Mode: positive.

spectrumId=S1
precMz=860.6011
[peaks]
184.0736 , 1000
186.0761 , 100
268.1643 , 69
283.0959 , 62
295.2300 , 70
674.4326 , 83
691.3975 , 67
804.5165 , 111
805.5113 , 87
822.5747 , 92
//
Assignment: Best ion formula, uncertain: C46H87NO11P+. Eluted at 8.5 min.
Peak formulas, by exact mass: m/z 184.0736 C5H15NO4P+; m/z 283.0959 C17H15O4+

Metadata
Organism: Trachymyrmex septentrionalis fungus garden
MS platform: maXis
Method: C18 reversed phase, ESI, maXis Q-TOF
Extract: dichloromethane/methanol
Material: fungus garden
Project: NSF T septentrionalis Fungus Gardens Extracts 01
